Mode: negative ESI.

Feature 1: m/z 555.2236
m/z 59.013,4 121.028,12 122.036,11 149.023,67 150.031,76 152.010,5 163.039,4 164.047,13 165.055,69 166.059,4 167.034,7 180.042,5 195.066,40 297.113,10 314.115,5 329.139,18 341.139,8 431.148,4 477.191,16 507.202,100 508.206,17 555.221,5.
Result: Fragments with one fitting formula: 150.031 C6H4N3O2-, 122.036 C5H4N3O-. Formula: undetermined. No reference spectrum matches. Collision energy 27.5.

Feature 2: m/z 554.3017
m/z 78.958,6 279.233,100[C18H31O2-] 280.236,9 504.309,29.
Result: Probably LPC 18:2, C26H50NO7P, as [M+Cl]-. Confidence 0.71. Collision energy 27.5.

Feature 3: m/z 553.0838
m/z 59.013,41 71.013,20 75.008,10 85.028,7 88.987,8 89.023,15 95.013,9 101.023,10 116.927,22 119.034,11[C4H7O4-] 121.029,6[C7H5O2-] 123.007,7 125.023,17 139.003,7 163.003,6 166.063,11 166.998,9 169.014,26[C7H5O5-] 181.086,23[C10H13O3-] 229.015,8 259.026,7[C13H7O6-] 271.025,19 287.020,21 300.998,13 315.013,25 316.022,75[C15H8O8-•] 317.026,9 329.030,7[C16H9O8-] 331.045,38[C16H11O8-] 360.785,6 376.916,14 405.918,19 420.941,29 448.067,10 463.087,100[C21H19O12- loss of C2H2O4] 464.091,11.
Result: Ion formula probably C23H21O16-. Confidence 0.85. Collision energy 27.5.
